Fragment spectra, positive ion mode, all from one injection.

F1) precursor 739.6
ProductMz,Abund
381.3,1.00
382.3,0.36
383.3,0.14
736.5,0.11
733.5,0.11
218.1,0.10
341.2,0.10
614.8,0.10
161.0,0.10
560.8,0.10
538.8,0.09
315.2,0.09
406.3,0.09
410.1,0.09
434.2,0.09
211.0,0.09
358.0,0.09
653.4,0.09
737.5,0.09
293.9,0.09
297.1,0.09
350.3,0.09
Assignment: Tentative composition C42H84NaO8+. This ion alone may not settle the call. Estimated probability 0.52. Eluted at 7.7 min.

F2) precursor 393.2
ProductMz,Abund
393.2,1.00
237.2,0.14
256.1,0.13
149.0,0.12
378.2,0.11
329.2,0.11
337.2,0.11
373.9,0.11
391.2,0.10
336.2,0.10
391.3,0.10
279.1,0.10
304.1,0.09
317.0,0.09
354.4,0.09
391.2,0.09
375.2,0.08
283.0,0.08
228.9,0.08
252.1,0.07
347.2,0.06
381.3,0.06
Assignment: Tentative composition C16H34NaO9+. This ion alone may not settle the call. Eluted at 2.5 min.

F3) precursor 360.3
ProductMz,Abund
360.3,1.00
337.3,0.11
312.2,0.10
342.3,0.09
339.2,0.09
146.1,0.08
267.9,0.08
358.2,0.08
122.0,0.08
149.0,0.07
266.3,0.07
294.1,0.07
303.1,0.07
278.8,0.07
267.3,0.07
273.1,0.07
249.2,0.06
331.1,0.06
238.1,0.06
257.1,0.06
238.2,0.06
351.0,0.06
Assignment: Tentative composition C24H42NO+. A better scan would help confirm this. Eluted at 8.3 min.

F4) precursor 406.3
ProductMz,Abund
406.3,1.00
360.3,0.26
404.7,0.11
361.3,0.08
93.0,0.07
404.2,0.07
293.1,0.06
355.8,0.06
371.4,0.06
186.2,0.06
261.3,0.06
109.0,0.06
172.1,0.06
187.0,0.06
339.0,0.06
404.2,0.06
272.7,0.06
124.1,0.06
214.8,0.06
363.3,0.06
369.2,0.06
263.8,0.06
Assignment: Tentative composition C25H44NO3+. Eluted at 9.3 min.

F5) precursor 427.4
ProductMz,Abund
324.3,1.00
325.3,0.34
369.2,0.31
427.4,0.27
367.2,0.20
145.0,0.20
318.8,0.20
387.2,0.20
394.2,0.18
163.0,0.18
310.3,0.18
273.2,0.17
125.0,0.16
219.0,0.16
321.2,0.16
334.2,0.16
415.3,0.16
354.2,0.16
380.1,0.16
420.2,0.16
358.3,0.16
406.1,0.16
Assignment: Tentative composition C25H51N2O3+. A better scan would help confirm this. Eluted at 6.3 min.

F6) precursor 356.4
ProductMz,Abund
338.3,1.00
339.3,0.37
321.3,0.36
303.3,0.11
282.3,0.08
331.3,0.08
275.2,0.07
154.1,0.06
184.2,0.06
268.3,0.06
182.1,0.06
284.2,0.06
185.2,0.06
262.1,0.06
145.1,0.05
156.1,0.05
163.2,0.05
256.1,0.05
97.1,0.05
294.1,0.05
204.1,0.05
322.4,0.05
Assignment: Tentative composition C22H46NO2+. Eluted at 7.0 min.

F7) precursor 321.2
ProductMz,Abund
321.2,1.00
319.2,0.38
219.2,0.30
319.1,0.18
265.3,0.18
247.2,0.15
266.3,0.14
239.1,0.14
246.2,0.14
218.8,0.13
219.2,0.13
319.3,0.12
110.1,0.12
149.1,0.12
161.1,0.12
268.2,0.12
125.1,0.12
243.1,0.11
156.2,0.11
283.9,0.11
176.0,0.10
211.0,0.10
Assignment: Tentative composition C20H33O3+. Eluted at 6.0 min.

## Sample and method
Species named by the depositors: Homo sapiens
MS platform: maXis
Preparation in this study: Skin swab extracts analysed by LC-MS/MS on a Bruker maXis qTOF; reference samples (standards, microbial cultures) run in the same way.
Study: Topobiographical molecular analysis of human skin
